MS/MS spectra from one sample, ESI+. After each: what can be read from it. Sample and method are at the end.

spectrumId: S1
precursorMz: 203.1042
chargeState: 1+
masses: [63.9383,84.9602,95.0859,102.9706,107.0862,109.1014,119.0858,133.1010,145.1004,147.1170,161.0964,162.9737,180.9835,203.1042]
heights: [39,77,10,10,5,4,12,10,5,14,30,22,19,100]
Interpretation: Small ions: 119.0858 C9H11+, 107.0862 C8H11+, 95.0859 C7H11+. No formula scored well. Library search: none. RT = 222 s

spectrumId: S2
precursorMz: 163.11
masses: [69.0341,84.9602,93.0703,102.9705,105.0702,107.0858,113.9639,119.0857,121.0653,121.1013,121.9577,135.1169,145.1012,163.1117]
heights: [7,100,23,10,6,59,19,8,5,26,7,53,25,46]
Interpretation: Small ions: 145.1012 C11H13+, 107.0858 C8H11+, 93.0703 C7H9+. No formula scored well. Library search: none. RT = 222 s

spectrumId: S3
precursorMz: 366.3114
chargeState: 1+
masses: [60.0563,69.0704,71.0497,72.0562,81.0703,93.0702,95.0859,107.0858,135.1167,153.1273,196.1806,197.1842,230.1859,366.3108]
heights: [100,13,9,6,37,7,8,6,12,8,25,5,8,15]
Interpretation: Small ions: 81.0703 C6H9+, 71.0497 C4H7O+, 69.0704 C5H9+. No formula scored well. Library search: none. RT = 223 s

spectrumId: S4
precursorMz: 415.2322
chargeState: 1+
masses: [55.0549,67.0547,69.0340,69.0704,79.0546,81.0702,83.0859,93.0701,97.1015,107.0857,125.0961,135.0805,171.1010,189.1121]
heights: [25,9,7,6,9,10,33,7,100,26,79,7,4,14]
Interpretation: Small ions: 107.0857 C8H11+, 97.1015 C7H13+, 83.0859 C6H11+. No formula scored well. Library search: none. RT = 223 s

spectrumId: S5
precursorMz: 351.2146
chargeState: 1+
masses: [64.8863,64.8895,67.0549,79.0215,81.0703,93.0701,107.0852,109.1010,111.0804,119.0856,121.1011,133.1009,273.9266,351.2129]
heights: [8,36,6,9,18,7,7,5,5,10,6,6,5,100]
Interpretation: Small ions: 119.0856 C9H11+, 93.0701 C7H9+, 81.0703 C6H9+. No formula scored well. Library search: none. RT = 224 s

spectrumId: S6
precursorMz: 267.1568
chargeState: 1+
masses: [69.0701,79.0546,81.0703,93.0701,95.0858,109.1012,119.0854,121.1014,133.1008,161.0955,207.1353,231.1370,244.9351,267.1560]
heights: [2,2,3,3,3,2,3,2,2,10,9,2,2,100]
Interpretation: Small ions: 95.0858 C7H11+, 81.0703 C6H9+, 69.0701 C5H9+. No formula scored well. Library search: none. RT = 225 s

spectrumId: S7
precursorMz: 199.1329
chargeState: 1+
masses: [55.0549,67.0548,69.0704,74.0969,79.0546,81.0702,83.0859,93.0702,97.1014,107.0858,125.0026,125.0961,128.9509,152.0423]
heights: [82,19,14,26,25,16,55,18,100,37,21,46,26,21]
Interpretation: Small ions: 97.1014 C7H13+, 83.0859 C6H11+, 55.0549 C4H7+. No formula scored well. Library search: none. RT = 226 s

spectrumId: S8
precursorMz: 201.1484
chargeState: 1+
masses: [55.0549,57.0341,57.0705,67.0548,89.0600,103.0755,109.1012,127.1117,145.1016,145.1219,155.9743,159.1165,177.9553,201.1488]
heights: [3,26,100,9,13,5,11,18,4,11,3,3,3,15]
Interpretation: Small ions: 89.0600 C4H9O2+, 57.0705 C4H9+, 57.0341 C3H5O+. No formula scored well. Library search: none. RT = 227 s

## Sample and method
Organism: Euphorbiaceae
Acquired on: Q-Exactive Plus
Preparation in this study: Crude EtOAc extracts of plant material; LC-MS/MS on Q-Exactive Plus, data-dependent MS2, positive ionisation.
Extract: ethyl acetate
Material: plant crude extract
Method: Q-Exactive Plus, ddMS2, positive mode
Setting: New Caledonia
Data set: New Caledonian Euphorbiaceae part2
